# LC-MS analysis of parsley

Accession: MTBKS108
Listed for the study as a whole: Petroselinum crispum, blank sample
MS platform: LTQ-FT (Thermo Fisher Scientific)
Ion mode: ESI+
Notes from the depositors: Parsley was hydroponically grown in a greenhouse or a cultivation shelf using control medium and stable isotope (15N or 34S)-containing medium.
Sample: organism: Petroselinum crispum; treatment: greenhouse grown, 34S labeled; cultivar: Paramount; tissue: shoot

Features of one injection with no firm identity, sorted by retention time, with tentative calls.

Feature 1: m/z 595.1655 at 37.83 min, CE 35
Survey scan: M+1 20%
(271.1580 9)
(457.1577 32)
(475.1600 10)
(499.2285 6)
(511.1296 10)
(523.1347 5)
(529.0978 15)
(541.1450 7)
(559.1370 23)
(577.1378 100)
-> Best ion formula, uncertain: C27H31O15+. Much of the strong signal is not assigned to this ion.

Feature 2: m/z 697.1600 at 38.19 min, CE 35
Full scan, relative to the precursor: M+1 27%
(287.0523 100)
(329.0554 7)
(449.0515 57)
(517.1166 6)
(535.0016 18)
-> Best ion formula, uncertain: C30H33O19+.

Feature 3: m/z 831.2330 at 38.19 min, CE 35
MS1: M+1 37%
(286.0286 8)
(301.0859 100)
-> Best ion formula, uncertain: C39H43O20+. A better scan would help confirm this. Confidence 0.70.
Candidates for C39H43O20 [M]+, with the chance of each: Alatanin 2, COc1cc(-c2[o+]c3cc(O)cc(O)c3cc2OC2OC(COC3OC(CO)C(O)C(O)C3O)C(OC(=O)C=Cc3cc(OC)c(O)c(OC)c3)C(O)C2O)ccc1O (17%); none of these (83%)
Peak assignments: 301.0859 = C20H13O3+

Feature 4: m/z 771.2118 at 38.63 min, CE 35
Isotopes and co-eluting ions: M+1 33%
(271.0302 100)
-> Best ion formula, uncertain: C37H39O18+. A better scan would help confirm this. Confidence 0.83.
Peak assignments: 271.0302 = C7H11O11+

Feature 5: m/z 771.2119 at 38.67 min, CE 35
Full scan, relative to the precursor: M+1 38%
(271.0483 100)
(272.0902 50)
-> Best ion formula, uncertain: C37H39O18+. A better scan would help confirm this. Much of the strong signal is not assigned to this ion.

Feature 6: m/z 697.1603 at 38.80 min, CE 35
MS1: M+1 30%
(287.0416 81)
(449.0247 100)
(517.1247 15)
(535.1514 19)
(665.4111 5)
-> Best ion formula, uncertain: C30H33O19+. A better scan would help confirm this. Much of the strong signal is not assigned to this ion.

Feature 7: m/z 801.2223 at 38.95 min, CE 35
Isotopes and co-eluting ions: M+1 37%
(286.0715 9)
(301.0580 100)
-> The ion is C38H41O19+. A better scan would help confirm this.

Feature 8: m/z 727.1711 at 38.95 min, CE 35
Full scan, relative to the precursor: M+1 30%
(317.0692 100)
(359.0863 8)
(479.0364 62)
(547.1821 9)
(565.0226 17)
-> The ion is C31H35O20+. A better scan would help confirm this.

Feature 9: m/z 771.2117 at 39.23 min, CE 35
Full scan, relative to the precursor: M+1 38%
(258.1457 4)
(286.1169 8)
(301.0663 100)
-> Best ion formula, uncertain: C37H39O18+.

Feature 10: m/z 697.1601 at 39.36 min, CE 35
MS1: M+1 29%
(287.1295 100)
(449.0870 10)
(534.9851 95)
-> The ion is C30H33O19+. A better scan would help confirm this. Much of the strong signal is not assigned to this ion.

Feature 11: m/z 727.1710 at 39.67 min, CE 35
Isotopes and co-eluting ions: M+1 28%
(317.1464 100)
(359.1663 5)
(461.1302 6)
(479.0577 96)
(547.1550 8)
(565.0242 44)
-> Best ion formula, uncertain: C31H35O20+. A better scan would help confirm this. Much of the strong signal is not assigned to this ion.

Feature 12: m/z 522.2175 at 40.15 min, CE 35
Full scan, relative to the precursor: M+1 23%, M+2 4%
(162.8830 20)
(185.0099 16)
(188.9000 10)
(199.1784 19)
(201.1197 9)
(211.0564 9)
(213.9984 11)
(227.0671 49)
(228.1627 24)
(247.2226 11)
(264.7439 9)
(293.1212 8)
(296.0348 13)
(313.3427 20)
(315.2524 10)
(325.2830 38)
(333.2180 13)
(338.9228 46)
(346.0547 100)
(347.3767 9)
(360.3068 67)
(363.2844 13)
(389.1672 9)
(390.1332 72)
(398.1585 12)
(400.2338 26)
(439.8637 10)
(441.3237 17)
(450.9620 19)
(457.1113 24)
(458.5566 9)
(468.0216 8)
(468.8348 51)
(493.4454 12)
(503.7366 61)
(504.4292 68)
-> Best ion formula, uncertain: C22H36NO13+. A better scan would help confirm this. Much of the strong signal is not assigned to this ion.

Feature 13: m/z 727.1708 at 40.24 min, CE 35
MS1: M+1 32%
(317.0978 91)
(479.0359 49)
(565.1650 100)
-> Best ion formula, uncertain: C31H35O20+. A better scan would help confirm this.

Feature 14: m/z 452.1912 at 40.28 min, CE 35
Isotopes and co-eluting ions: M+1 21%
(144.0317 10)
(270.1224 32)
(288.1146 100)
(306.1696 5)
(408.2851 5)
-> No formula scored well. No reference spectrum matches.

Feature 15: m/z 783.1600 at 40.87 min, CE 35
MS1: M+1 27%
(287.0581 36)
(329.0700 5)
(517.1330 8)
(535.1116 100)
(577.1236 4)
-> Ion C33H35O22+, likely [M+H]+ of C33H34O22; structure open.
